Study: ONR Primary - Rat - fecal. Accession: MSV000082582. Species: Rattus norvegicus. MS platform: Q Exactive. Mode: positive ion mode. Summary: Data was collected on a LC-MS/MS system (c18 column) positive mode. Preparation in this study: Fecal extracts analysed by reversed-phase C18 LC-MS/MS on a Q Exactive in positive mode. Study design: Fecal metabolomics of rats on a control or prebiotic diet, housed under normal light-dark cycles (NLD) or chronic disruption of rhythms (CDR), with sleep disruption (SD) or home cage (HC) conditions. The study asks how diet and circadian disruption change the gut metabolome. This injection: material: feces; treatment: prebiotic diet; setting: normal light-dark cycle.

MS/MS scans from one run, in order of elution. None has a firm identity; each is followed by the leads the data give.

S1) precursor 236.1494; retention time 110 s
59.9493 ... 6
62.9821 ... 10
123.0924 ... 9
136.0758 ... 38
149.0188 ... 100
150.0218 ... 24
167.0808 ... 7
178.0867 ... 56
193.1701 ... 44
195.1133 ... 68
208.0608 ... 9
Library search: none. No formula scored well. Fragments with one fitting formula: 123.0924 C7H11N2+.

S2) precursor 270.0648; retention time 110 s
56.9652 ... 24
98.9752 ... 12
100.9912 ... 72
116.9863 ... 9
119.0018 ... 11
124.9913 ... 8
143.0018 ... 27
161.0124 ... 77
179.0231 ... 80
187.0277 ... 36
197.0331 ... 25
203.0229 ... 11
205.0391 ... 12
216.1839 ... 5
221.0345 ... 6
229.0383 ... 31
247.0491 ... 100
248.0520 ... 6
Likely calcium adduct ion: CaC10H16NO5+.

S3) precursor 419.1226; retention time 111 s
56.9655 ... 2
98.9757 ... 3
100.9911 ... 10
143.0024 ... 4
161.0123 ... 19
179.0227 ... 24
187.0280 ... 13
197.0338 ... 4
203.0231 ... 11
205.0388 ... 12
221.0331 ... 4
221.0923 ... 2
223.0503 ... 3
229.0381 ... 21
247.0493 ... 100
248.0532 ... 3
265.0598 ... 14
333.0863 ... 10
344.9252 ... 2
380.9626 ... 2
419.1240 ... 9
Likely metal adduct ion.

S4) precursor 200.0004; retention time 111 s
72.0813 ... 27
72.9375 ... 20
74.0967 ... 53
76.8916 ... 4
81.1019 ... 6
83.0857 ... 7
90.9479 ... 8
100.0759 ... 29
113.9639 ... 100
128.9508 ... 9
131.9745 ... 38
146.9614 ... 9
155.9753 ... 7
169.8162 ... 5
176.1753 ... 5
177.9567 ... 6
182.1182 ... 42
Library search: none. No formula scored well.

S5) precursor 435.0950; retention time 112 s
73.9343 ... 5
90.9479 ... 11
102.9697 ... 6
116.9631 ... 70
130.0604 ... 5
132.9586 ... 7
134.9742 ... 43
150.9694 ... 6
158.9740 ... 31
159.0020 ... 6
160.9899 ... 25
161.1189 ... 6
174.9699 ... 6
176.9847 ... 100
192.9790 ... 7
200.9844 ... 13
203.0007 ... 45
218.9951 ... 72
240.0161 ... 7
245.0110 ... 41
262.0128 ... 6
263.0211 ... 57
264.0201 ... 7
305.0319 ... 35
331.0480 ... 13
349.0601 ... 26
Likely metal adduct ion.

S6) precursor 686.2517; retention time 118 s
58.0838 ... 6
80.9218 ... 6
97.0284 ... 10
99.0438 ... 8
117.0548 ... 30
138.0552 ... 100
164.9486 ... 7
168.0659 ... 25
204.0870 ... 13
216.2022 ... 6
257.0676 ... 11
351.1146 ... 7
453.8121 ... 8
Tentative composition C27H44NO19+.
Peak formulas, by exact mass: 351.1146: C10H23O13+; 257.0676: C14H11NO4+•; 204.0870: C8H14NO5+; 168.0659: C8H10NO3+; 138.0552: C7H8NO2+; 117.0548: C5H9O3+; 99.0438: C5H7O2+; 97.0284: C5H5O2+

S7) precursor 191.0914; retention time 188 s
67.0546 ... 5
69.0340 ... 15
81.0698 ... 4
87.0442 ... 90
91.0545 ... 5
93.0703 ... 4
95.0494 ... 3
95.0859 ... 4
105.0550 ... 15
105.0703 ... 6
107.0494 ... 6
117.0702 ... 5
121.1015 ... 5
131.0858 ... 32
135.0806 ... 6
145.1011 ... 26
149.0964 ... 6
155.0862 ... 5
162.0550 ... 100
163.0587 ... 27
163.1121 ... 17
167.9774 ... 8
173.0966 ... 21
Tentative composition C8H15O5+. The call may need more than this one scan.

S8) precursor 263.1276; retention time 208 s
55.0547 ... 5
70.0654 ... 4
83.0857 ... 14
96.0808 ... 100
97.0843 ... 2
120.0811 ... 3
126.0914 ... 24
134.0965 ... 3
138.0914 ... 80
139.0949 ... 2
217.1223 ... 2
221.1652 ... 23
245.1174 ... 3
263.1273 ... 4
The ion is C15H19O4+. This scan alone may not settle the call. Much of the strong signal is not assigned to this ion.

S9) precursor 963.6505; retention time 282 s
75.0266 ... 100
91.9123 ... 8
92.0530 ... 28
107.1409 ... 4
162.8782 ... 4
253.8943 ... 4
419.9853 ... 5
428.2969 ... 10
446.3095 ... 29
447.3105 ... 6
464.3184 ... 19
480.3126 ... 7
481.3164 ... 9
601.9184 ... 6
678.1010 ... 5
Tentatively CSCCNC(=O)CCC(C)C1CCC2C3C(O)C(O)C4CC(O)CCC4(C)C3CCC12C or a related isomer (C27H47NO4S, [2M+H]+). Another ion of the same compound would help confirm this.
Peak formulas, by exact mass: 464.3184: C27H46NO3S+; 446.3095: C27H44NO2S+; 92.0530: C3H10NS+; 75.0266: C3H7S+

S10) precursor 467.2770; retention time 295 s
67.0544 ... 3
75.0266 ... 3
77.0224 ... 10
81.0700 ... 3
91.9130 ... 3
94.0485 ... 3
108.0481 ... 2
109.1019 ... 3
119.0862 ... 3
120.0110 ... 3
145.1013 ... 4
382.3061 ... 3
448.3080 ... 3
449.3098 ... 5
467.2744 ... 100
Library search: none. No formula scored well. Fragments with one fitting formula: 145.1013 C11H13+, 119.0862 C9H11+, 109.1019 C8H13+, 81.0700 C6H9+, 67.0544 C5H7+.

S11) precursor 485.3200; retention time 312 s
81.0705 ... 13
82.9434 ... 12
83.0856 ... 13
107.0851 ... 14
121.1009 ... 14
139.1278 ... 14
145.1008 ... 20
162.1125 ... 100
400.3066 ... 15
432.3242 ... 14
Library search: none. Candidate ion formulas, none certain: C25H45N2O7+ 0.09. Fragments with one fitting formula: 162.1125 C7H16NO3+, 145.1008 C11H13+, 121.1009 C9H13+, 107.0851 C8H11+, 83.0856 C6H11+, 81.0705 C6H9+.

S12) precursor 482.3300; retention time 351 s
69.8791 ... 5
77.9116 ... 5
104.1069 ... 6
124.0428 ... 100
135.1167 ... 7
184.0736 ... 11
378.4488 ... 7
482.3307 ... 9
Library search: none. Candidate ion formulas, none certain: C27H48NO4S+ 0.71. Top candidate: [M+H]+ of C27H47NO4S. Assuming C27H48NO4S+: fragments: 135.1167 C10H15+, 124.0428 C3H10NO2S+, 104.1069 C5H14NO+.

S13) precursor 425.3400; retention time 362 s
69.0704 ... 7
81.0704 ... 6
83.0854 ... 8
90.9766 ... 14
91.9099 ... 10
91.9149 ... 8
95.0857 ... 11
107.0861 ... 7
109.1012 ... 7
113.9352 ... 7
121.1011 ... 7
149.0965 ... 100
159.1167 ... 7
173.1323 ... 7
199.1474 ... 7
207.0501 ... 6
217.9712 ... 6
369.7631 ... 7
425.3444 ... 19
Tentative composition C29H45O2+. This scan alone may not settle the call.
Peak formulas, by exact mass: 425.3444: precursor; 199.1474: C15H19+; 173.1323: C13H17+; 159.1167: C12H15+; 149.0965: C10H13O+; 121.1011: C9H13+; 109.1012: C8H13+; 107.0861: C8H11+; 95.0857: C7H11+; 83.0854: C6H11+; 81.0704: C6H9+; 69.0704: C5H9+

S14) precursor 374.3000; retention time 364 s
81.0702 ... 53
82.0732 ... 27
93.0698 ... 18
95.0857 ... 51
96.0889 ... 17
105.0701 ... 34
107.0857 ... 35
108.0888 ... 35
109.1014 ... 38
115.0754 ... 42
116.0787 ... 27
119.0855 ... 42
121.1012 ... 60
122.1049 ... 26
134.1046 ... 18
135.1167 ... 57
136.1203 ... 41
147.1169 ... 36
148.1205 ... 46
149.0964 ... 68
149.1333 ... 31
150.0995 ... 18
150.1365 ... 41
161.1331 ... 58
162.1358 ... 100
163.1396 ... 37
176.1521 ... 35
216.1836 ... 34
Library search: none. No formula scored well. Fragments with one fitting formula: 161.1331 C12H17+, 149.1333 C11H17+, 149.0964 C10H13O+, 147.1169 C11H15+, 135.1167 C10H15+, 121.1012 C9H13+, 119.0855 C9H11+, 115.0754 C6H11O2+, 109.1014 C8H13+, 107.0857 C8H11+, 105.0701 C8H9+, 95.0857 C7H11+, 93.0698 C7H9+, 81.0702 C6H9+.

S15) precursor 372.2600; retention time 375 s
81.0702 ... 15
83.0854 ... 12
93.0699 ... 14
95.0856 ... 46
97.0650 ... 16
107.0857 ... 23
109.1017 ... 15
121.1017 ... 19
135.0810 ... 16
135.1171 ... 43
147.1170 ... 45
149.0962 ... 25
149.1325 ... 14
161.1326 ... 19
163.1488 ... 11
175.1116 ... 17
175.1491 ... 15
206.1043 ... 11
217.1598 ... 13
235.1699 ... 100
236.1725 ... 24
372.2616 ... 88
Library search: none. No formula scored well. Fragments with one fitting formula: 163.1488 C12H19+, 161.1326 C12H17+, 149.1325 C11H17+, 149.0962 C10H13O+, 147.1170 C11H15+, 135.1171 C10H15+, 135.0810 C9H11O+, 121.1017 C9H13+, 109.1017 C8H13+, 107.0857 C8H11+, 97.0650 C6H9O+, 95.0856 C7H11+, 93.0699 C7H9+, 83.0854 C6H11+, 81.0702 C6H9+.
